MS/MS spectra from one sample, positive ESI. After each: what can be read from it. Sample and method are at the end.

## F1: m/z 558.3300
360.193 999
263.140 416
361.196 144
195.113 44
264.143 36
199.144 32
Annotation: [M+H]+ of C29H43N5O6; probably CC(C)C(N)C(=O)NC(C(=O)N1CCCC1C(=O)N1CCCC1C(=O)NC(Cc1ccccc1)C(=O)O)C(C)C or a near isomer. Likely class: Polypeptides. (p = 0.78). tR 3.2 min.
Chance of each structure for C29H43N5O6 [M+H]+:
CC(C)C(N)C(=O)NC(C(=O)N1CCCC1C(=O)N1CCCC1C(=O)NC(Cc1ccccc1)C(=O)O)C(C)C (0.78)
other (0.22)
Assigned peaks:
195.113 = C10H15N2O2+
263.140 = C14H19N2O3+
360.193 = C19H26N3O4+

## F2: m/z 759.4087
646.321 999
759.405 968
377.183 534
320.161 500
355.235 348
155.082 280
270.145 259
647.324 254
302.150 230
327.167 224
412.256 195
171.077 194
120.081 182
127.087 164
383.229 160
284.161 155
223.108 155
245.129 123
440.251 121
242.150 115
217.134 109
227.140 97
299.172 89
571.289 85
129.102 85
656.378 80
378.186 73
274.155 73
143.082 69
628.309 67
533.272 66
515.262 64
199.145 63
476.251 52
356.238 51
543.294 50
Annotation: Fragments with one fitting formula: 171.077 C7H11N2O3+, 155.082 C7H11N2O2+, 143.082 C6H11N2O2+, 127.087 C6H11N2O+, 120.081 C8H10N+. No formula scored well. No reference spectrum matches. tR 3.2 min.

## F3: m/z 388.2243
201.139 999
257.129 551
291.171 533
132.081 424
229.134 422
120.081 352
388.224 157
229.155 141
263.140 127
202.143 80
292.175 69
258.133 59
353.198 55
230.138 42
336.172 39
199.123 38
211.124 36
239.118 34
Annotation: Likely formula C21H29N3O4 ([M+H]+, ion C21H30N3O4+). Likely class: Carboxylic acids and derivatives. (p = 0.86). tR 3.4 min.
Assigned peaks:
120.081 = C8H10N+
132.081 = C9H10N+
201.139 = C13H17N2+
229.134 = C14H17N2O+
229.155 = C11H21N2O3+
257.129 = C15H17N2O2+
263.140 = C14H19N2O3+
291.171 = C16H23N2O3+ loss of C5H7NO
388.224 = C21H30N3O4+ precursor

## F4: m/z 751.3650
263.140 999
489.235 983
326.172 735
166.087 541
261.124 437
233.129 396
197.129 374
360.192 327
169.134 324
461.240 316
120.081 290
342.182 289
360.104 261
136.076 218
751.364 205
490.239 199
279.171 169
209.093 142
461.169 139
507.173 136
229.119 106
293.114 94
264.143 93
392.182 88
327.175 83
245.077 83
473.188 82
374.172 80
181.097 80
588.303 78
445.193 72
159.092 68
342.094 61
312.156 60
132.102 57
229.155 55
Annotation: [M+H]+ of C38H50N6O10; probably CC(C)C(NC(=O)C1CCCN1C(=O)C(N)Cc1ccc(O)cc1)C(=O)NC(CCC(=O)O)C(=O)N1CCCC1C(=O)NC(Cc1ccccc1)C(=O)O or a near isomer. Likely class: Carboxylic acids and derivatives. A better scan would help confirm this. (p = 0.72). tR 3.3 min.
Chance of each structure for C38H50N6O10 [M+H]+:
CC(C)C(NC(=O)C1CCCN1C(=O)C(N)Cc1ccc(O)cc1)C(=O)NC(CCC(=O)O)C(=O)N1CCCC1C(=O)NC(Cc1ccccc1)C(=O)O (0.72)
other (0.28)
Assigned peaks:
120.081 = C8H10N+
132.102 = C6H14NO2+
136.076 = C8H10NO+
159.092 = C10H11N2+
166.087 = C9H12NO2+
169.134 = C9H17N2O+
181.097 = C9H13N2O2+
197.129 = C10H17N2O2+
209.093 = C10H13N2O3+
229.119 = C10H17N2O4+
229.155 = C11H21N2O3+
233.129 = C13H17N2O2+
245.077 = C9H13N2O6+
261.124 = C14H17N2O3+
263.140 = C14H19N2O3+
279.171 = C15H23N2O3+
312.156 = C14H22N3O5+
326.172 = C15H24N3O5+
342.094 = C13H16N3O8+
342.182 = C19H24N3O3+
360.104 = C13H18N3O9+
360.192 = C19H26N3O4+
374.172 = C19H24N3O5+
392.182 = C19H26N3O6+
445.193 = C18H29N4O9+
473.188 = C19H29N4O10+
489.235 = C24H33N4O7+
507.173 = C22H27N4O10+
588.303 = C29H42N5O8+
751.364 = C38H51N6O10+ precursor

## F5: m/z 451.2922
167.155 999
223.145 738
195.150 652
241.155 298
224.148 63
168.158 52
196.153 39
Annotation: Tentative composition C23H39N4O5+. (p = 0.51). tR 3.5 min.
Assigned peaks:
167.155 = C10H19N2+
195.150 = C11H19N2O+
223.145 = C12H19N2O2+
241.155 = C12H21N2O3+

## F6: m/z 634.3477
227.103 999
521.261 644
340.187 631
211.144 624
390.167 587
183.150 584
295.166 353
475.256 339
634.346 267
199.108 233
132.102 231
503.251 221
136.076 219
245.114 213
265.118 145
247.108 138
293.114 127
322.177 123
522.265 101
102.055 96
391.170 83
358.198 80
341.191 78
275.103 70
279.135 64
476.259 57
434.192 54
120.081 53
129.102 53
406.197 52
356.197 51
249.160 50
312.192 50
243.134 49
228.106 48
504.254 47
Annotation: [M+H]+ of C31H47N5O9; a weak lead is CCC(C)C(NC(=O)C(Cc1ccc(O)cc1)NC(=O)C(CC(C)C)NC(=O)C1CCCN1C(=O)C(N)CCC(=O)O)C(=O)O or something close to it. Likely class: Polypeptides. (p = 0.51). tR 3.2 min.
Assigned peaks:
102.055 = C4H8NO2+
120.081 = C8H10N+
132.102 = C6H14NO2+
136.076 = C8H10NO+
183.150 = C10H19N2O+
199.108 = C9H15N2O3+
211.144 = C11H19N2O2+
227.103 = C10H15N2O4+
243.134 = C11H19N2O4+
245.114 = C10H17N2O5+
247.108 = C13H15N2O3+
249.160 = C14H21N2O2+
265.118 = C13H17N2O4+
275.103 = C14H15N2O4+
279.135 = C14H19N2O4+
293.114 = C14H17N2O5+
295.166 = C15H23N2O4+
312.192 = C15H26N3O4+
322.177 = C16H24N3O4+
340.187 = C16H26N3O5+
356.197 = C20H26N3O3+
358.198 = C16H28N3O6+
390.167 = C19H24N3O6+
406.197 = C20H28N3O6+
434.192 = C21H28N3O7+
475.256 = C24H35N4O6+
503.251 = C25H35N4O7+
521.261 = C25H37N4O8+
634.346 = C31H48N5O9+ precursor

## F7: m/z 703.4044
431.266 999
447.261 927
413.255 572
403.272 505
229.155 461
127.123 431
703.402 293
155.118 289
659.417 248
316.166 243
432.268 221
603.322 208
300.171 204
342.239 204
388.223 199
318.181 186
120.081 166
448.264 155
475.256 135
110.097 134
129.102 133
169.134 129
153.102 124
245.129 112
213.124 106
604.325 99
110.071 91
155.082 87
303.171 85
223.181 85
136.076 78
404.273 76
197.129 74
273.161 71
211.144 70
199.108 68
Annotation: Losses from the precursor: CO2 to 659.417. Fragments with one fitting formula: 169.134 C9H17N2O+, 155.118 C8H15N2O+, 155.082 C7H11N2O2+, 153.102 C8H13N2O+, 136.076 C8H10NO+, 127.123 C7H15N2+, 120.081 C8H10N+, 110.097 C7H12N+, 110.071 C5H8N3+. No formula scored well. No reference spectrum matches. tR 3.5 min.

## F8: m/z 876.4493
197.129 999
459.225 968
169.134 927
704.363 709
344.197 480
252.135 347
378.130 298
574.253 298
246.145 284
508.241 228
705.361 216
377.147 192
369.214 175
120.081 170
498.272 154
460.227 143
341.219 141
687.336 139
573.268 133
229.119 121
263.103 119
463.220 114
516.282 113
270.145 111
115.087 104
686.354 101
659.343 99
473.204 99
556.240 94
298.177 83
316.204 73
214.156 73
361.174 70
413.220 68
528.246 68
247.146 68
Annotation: Fragments with one fitting formula: 169.134 C9H17N2O+, 120.081 C8H10N+, 115.087 C5H11N2O+. No formula scored well. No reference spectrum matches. tR 3.4 min.

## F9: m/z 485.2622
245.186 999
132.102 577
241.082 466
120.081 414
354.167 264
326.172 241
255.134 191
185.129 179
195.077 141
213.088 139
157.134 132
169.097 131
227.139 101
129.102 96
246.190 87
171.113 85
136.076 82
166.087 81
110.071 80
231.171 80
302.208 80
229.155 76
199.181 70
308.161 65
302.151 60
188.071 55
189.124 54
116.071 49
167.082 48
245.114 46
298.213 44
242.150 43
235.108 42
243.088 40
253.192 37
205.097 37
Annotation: Tentative composition C22H37N4O8+. A better scan would help confirm this. (p = 0.69). tR 3.3 min.
Assigned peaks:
110.071 = C5H8N3+
116.071 = C5H10NO2+
120.081 = C8H10N+
132.102 = C6H14NO2+
136.076 = C8H10NO+
157.134 = C8H17N2O+
166.087 = C9H12NO2+
167.082 = C8H11N2O2+
169.097 = C8H13N2O2+
171.113 = C8H15N2O2+
185.129 = C9H17N2O2+
188.071 = C11H10NO2+
189.124 = C8H17N2O3+
195.077 = C9H11N2O3+
199.181 = C11H23N2O+
213.088 = C9H13N2O4+
227.139 = C11H19N2O3+
229.155 = C11H21N2O3+
231.171 = C11H23N2O3+
235.108 = C12H15N2O3+
241.082 = C10H13N2O5+
242.150 = C11H20N3O3+
245.114 = C10H17N2O5+
245.186 = C12H25N2O3+
255.134 = C12H19N2O4+
298.213 = C15H28N3O3+
302.208 = C14H28N3O4+
308.161 = C15H22N3O4+
326.172 = C15H24N3O5+
354.167 = C16H24N3O6+

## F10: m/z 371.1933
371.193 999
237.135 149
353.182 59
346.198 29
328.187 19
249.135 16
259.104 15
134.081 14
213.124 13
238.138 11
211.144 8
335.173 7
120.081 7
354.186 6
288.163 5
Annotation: Likely formula C16H26N4O6 ([M+H]+, ion C16H27N4O6+). (p = 0.81). tR 3.6 min.
Assigned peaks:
120.081 = C8H10N+
134.081 = C5H12NO3+
211.144 = C11H19N2O2+
213.124 = C10H17N2O3+
237.135 = C11H17N4O2+
249.135 = C12H17N4O2+
259.104 = C9H15N4O5+
328.187 = C15H26N3O5+ loss of HNCO
335.173 = C16H23N4O4+ loss of 2 H2O
353.182 = C16H25N4O5+ loss of H2O
371.193 = C16H27N4O6+ precursor

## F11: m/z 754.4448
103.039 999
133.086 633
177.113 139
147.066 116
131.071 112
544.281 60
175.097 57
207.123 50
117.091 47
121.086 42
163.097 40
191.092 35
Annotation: Likely formula C32H64O18 ([M+NH4]+, ion C32H68NO18+). (p = 0.87). tR 3.3 min.
Assigned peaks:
103.039 = C4H7O3+
117.091 = C6H13O2+
121.086 = C5H13O3+
131.071 = C6H11O3+
133.086 = C6H13O3+
147.066 = C6H11O4+
163.097 = C7H15O4+
175.097 = C8H15O4+
177.113 = C8H17O4+
207.123 = C9H19O5+

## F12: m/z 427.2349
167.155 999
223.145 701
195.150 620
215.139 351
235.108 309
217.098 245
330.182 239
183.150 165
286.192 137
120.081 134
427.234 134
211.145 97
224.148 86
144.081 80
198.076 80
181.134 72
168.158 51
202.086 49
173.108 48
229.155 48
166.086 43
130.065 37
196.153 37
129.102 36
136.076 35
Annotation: Tentative composition C23H31N4O4+. (p = 0.65). tR 3.4 min.
Assigned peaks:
120.081 = C8H10N+
144.081 = C10H10N+
166.086 = C9H12NO2+
167.155 = C10H19N2+
173.108 = C11H13N2+
181.134 = C10H17N2O+
183.150 = C10H19N2O+
195.150 = C11H19N2O+
198.076 = C9H12NO4+
202.086 = C12H12NO2+
211.145 = C11H19N2O2+
215.139 = C10H19N2O3+
217.098 = C12H13N2O2+
223.145 = C12H19N2O2+
229.155 = C11H21N2O3+
235.108 = C12H15N2O3+
286.192 = C17H24N3O+
330.182 = C18H24N3O3+ loss of C5H7NO
427.234 = C23H31N4O4+ precursor

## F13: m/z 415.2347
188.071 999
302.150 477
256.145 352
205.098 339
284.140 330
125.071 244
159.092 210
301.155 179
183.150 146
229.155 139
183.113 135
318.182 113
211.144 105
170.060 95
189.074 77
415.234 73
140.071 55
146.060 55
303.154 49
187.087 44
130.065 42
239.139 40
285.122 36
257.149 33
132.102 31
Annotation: [M+H]+ of C22H30N4O4; a weak lead is CCC(C)C(NC(=O)C(Cc1c[nH]c2ccccc12)NC(=O)C1CCCN1)C(=O)O or something close to it. Likely class: Carboxylic acids and derivatives. (p = 0.51). tR 3.3 min.
Assigned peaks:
125.071 = C6H9N2O+
130.065 = C9H8N+
140.071 = C7H10NO2+
146.060 = C9H8NO+
159.092 = C10H11N2+
170.060 = C11H8NO+
183.113 = C9H15N2O2+
183.150 = C10H19N2O+
187.087 = C11H11N2O+
188.071 = C11H10NO2+
205.098 = C11H13N2O2+
211.144 = C11H19N2O2+
229.155 = C11H21N2O3+
256.145 = C15H18N3O+
284.140 = C16H18N3O2+
301.155 = C17H21N2O3+
302.150 = C16H20N3O3+
318.182 = C17H24N3O3+ loss of C5H7NO
415.234 = C22H31N4O4+ precursor

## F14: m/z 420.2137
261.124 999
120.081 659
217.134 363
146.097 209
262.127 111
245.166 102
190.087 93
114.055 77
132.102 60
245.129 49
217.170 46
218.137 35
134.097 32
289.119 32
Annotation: Likely formula C21H29N3O6 ([M+H]+, ion C21H30N3O6+). (p = 0.89). tR 3.4 min.
Assigned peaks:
114.055 = C5H8NO2+
120.081 = C8H10N+
132.102 = C6H14NO2+
146.097 = C10H12N+
190.087 = C11H12NO2+
217.134 = C13H17N2O+
217.170 = C14H21N2+
245.129 = C14H17N2O2+
245.166 = C15H21N2O+
261.124 = C14H17N2O3+

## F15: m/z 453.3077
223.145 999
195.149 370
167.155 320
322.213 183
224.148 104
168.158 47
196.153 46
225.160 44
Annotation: Likely formula C23H40N4O5 ([M+H]+, ion C23H41N4O5+). (p = 0.71). tR 3.5 min.
Assigned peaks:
167.155 = C10H19N2+
195.149 = C11H19N2O+
223.145 = C12H19N2O2+
225.160 = C12H21N2O2+
322.213 = C17H28N3O3+

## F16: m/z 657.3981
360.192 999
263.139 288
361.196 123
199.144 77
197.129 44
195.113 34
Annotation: [M+H]+ of C34H52N6O7; probably CC(C)C(N)C(=O)NC(C(=O)NC(C(=O)N1CCCC1C(=O)N1CCCC1C(=O)NC(Cc1ccccc1)C(=O)O)C(C)C)C(C)C or a near isomer. Likely class: Polypeptides. (p = 0.72). tR 3.5 min.
Chance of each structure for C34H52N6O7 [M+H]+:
CC(C)C(N)C(=O)NC(C(=O)NC(C(=O)N1CCCC1C(=O)N1CCCC1C(=O)NC(Cc1ccccc1)C(=O)O)C(C)C)C(C)C (0.72)
other (0.28)
Assigned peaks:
197.129 = C10H17N2O2+
199.144 = C10H19N2O2+
263.139 = C14H19N2O3+
360.192 = C19H26N3O4+

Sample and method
Source: Variovorax sp. GV004
Acquired on: Q Exactive
Material: culture supernatant
Extract: methanol-water (1:1)
Method: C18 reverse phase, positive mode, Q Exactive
Strain: Variovorax sp. GV004
Medium: R2A
Data set: Populus trees 153 microbial isolates
